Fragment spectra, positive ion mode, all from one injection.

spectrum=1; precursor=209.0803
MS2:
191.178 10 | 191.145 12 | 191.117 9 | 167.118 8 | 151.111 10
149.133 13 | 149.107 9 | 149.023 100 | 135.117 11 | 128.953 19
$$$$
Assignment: Ion C11H13O4+, likely [M+H]+ of C11H12O4; structure open. Confidence 0.73. Elutes at 1952 s.
Assigned peaks: 149.023 C8H5O3+ loss of C3H8O

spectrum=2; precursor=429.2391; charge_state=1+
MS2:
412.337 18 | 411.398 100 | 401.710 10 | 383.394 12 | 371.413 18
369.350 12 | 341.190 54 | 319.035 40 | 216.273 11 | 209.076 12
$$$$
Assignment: Likely siloxane background ion. This scan alone may not settle the call. Confidence 0.93. Elutes at 1958 s.

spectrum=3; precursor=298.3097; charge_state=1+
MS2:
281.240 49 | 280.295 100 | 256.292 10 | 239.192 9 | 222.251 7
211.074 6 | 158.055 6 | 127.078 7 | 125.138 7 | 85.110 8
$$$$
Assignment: Ion formula probably C19H40NO+. Elutes at 1965 s.

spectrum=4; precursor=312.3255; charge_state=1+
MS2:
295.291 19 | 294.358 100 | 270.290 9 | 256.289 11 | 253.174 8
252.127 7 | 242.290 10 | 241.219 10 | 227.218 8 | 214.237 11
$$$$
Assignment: Ion formula probably C20H42NO+. This scan alone may not settle the call. Much of the strong signal is not assigned to this ion. Elutes at 1966 s.

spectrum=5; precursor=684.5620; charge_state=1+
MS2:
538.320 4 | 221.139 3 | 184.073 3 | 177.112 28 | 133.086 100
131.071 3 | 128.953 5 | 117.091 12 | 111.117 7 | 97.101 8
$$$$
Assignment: Tentatively CCCCCCCCCCCCCCCCCCOCCOCCOCCOCCOCCOCCOCCOCCOCCO or a related isomer (C36H74O10, [M+NH4]+). Likely class: Organooxygen compounds. Confidence 0.62. Elutes at 1966 s.
Structure candidates for C36H74O10 [M+NH4]+, most likely first: CCCCCCCCCCCCCCCCCCOCCOCCOCCOCCOCCOCCOCCOCCOCCO (0.62) | not listed (0.38)
Assigned peaks: 97.101 C7H13+ | 111.117 C8H15+ | 117.091 C6H13O2+

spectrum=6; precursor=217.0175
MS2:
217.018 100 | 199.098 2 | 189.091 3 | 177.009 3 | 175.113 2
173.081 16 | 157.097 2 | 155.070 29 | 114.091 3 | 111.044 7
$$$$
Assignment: Not annotated. Elutes at 1967 s.

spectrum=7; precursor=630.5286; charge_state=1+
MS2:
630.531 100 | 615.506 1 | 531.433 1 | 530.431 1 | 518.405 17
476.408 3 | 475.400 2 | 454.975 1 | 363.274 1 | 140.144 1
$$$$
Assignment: Likely inorganic or metal-containing ion. This scan alone may not settle the call. Confidence 0.78. Elutes at 1975 s.

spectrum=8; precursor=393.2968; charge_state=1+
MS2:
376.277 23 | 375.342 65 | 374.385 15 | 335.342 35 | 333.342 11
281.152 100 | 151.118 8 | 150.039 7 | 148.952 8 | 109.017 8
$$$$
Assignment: Ion formula probably C22H42NaO4+. This ion alone may not settle the call. Elutes at 1991 s.

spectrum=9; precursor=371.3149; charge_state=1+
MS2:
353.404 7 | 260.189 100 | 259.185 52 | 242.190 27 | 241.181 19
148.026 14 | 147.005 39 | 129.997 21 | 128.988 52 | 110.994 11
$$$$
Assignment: Ion formula probably C22H43O4+. This scan alone may not settle the call. Much of the strong signal is not assigned to this ion. Elutes at 1992 s.

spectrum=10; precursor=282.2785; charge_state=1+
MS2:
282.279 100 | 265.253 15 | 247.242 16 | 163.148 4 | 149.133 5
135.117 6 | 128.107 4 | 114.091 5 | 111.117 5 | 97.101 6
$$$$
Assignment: Tentatively the lipid FA 18:1 amide (C18H35NO, [M+H]+). Confidence 0.61. Elutes at 1993 s.
Assigned peaks: 97.101 C7H13+ | 111.117 C8H15+ | 114.091 C6H12NO+ | 128.107 C7H14NO+ | 135.117 C10H15+ | 149.133 C11H17+ | 247.242 C18H31+ loss of H2O + NH3 | 265.253 C18H33O+ loss of NH3 | 282.279 C18H36NO+ (precursor)

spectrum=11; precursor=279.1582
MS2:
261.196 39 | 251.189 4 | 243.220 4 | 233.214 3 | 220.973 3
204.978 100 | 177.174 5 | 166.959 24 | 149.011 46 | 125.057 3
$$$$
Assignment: The ion is C16H23O4+. This scan alone may not settle the call. Much of the strong signal is not assigned to this ion. Elutes at 1996 s.

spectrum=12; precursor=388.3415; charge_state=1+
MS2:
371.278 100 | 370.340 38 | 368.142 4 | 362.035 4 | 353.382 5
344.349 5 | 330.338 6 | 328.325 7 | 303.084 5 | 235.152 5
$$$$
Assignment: Ion formula probably C22H46NO4+. Much of the strong signal is not assigned to this ion. Elutes at 1999 s.

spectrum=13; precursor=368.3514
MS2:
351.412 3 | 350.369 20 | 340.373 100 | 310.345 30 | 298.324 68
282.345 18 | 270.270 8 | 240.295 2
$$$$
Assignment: The ion is C23H46NO2+. This scan alone may not settle the call. Much of the strong signal is not assigned to this ion. Elutes at 2009 s.

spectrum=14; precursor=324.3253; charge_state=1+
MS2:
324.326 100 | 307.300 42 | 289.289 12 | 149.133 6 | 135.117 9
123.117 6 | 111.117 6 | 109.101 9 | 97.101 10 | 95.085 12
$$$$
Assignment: Ion formula probably C21H42NO+. Confidence 0.83. Elutes at 2009 s.
Assigned peaks: 95.085 C7H11+ | 97.101 C7H13+ | 109.101 C8H13+ | 111.117 C8H15+ | 123.117 C9H15+ | 135.117 C10H15+ | 149.133 C11H17+ | 289.289 C21H37+ loss of H2O + NH3 | 307.300 C21H39O+ loss of NH3 | 324.326 C21H42NO+ (precursor)

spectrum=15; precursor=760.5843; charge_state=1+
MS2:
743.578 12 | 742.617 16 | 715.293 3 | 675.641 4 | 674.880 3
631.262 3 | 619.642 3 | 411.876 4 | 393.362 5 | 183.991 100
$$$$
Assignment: Ion formula probably C42H83NO8P+. This scan alone may not settle the call. Elutes at 2014 s.

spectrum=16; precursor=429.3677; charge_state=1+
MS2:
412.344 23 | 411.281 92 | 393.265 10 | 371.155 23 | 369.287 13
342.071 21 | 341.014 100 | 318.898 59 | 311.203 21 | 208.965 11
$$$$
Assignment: Likely siloxane background ion. This scan alone may not settle the call. Confidence 0.93. Elutes at 2017 s.

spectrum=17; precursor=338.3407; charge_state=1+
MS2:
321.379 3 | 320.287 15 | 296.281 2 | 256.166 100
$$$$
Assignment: Ion formula probably C22H44NO+. This scan alone may not settle the call. Much of the strong signal is not assigned to this ion. Elutes at 2018 s.

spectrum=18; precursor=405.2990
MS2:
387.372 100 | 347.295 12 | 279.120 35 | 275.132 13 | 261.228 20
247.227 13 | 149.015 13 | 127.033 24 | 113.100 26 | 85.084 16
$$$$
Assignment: Ion formula probably C25H41O4+. This scan alone may not settle the call. Much of the strong signal is not assigned to this ion. Elutes at 2021 s.

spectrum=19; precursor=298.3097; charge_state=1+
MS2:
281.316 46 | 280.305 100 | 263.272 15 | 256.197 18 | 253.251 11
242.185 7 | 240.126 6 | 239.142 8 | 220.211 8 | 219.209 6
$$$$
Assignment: The ion is C19H40NO+. Much of the strong signal is not assigned to this ion. Elutes at 2027 s.

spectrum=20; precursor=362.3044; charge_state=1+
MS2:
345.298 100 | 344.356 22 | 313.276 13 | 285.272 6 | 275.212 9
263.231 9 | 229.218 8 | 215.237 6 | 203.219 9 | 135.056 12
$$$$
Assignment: Ion formula probably C23H40NO2+. Much of the strong signal is not assigned to this ion. Elutes at 2032 s.

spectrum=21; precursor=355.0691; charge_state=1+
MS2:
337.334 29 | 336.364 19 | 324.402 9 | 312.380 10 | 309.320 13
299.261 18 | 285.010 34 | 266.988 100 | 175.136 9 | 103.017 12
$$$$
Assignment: Likely siloxane background ion. This scan alone may not settle the call. Confidence 0.93. Elutes at 2034 s.

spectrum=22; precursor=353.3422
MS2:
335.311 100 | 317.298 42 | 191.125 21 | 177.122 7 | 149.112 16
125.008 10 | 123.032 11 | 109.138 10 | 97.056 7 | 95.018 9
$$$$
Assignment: Ion formula probably C23H45O2+. This scan alone may not settle the call. Much of the strong signal is not assigned to this ion. Elutes at 2038 s.

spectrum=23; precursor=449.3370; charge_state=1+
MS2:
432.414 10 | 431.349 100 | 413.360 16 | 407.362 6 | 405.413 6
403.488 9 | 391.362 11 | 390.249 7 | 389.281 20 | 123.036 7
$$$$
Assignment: Ion formula probably C26H45N2O4+. This scan alone may not settle the call. Much of the strong signal is not assigned to this ion. Elutes at 2047 s.

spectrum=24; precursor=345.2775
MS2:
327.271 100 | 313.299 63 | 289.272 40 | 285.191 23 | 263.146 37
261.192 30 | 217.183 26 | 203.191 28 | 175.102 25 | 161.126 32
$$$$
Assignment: The ion is C23H37O2+. This scan alone may not settle the call. Much of the strong signal is not assigned to this ion. Elutes at 2050 s.

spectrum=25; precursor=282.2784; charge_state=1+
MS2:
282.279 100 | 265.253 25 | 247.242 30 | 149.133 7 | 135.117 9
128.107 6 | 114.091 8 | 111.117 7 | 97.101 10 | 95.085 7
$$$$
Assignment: Tentatively the lipid FA 18:1 amide (C18H35NO, [M+H]+). Confidence 0.61. Elutes at 2053 s.
Assigned peaks: 95.085 C7H11+ | 97.101 C7H13+ | 111.117 C8H15+ | 114.091 C6H12NO+ | 128.107 C7H14NO+ | 135.117 C10H15+ | 149.133 C11H17+ | 247.242 C18H31+ loss of H2O + NH3 | 265.253 C18H33O+ loss of NH3 | 282.279 C18H36NO+ (precursor)

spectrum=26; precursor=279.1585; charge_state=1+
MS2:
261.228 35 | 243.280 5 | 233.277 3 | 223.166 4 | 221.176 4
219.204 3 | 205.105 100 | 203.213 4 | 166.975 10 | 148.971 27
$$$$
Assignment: The ion is C16H23O4+. This scan alone may not settle the call. Much of the strong signal is not assigned to this ion. Elutes at 2059 s.

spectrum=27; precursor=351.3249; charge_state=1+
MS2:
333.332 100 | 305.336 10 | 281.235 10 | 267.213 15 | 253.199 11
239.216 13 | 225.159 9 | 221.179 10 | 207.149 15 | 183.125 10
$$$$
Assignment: The ion is C23H43O2+. This scan alone may not settle the call. Much of the strong signal is not assigned to this ion. Elutes at 2062 s.

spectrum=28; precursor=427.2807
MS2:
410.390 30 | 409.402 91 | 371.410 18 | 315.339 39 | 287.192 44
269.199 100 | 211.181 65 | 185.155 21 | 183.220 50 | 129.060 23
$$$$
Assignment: Ion formula probably C25H40NaO4+. This ion alone may not settle the call. Much of the strong signal is not assigned to this ion. Elutes at 2064 s.

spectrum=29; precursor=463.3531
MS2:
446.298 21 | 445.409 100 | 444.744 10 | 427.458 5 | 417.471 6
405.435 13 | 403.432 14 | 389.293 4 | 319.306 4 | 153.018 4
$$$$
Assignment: Ion formula probably C27H47N2O4+. This scan alone may not settle the call. Much of the strong signal is not assigned to this ion. Elutes at 2065 s.

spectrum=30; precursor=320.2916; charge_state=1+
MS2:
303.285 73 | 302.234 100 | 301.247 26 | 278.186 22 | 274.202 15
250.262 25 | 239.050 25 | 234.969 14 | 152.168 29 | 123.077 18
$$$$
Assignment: Ion formula probably C19H39NNaO+. This ion alone may not settle the call. Much of the strong signal is not assigned to this ion. Elutes at 2071 s.

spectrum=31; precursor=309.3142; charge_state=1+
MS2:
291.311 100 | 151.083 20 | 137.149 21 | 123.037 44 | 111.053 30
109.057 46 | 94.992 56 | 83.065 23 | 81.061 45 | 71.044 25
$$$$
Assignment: The ion is C21H41O+. This scan alone may not settle the call. Much of the strong signal is not assigned to this ion. Elutes at 2074 s.

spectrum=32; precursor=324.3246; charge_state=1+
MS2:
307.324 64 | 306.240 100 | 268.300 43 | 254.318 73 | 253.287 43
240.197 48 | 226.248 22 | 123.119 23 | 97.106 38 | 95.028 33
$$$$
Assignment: The ion is C21H42NO+. This scan alone may not settle the call. Much of the strong signal is not assigned to this ion. Elutes at 2076 s.

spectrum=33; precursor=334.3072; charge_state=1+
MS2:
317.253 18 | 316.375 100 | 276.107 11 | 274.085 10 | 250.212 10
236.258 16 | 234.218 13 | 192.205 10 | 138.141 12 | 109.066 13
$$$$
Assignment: Ion formula probably C20H41NNaO+. This ion alone may not settle the call. Elutes at 2080 s.

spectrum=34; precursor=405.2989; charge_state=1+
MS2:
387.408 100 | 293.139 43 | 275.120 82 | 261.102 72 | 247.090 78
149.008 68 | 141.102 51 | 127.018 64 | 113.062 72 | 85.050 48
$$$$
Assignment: Ion formula probably C25H41O4+. This scan alone may not settle the call. Much of the strong signal is not assigned to this ion. Elutes at 2085 s.

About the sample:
Sample origin: Homo sapiens
Mass spectrometer: LTQ Orbitrap Velos
Preparation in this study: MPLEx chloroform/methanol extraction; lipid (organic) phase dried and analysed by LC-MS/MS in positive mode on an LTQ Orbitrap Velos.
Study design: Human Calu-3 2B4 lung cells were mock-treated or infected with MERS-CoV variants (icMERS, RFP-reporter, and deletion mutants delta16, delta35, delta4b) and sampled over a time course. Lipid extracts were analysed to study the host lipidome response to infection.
This injection: method: lipidomics, positive mode; material: Calu-3 2B4 cells; treatment: MERS-CoV delta16 mutant infection; time: 0 hours
Data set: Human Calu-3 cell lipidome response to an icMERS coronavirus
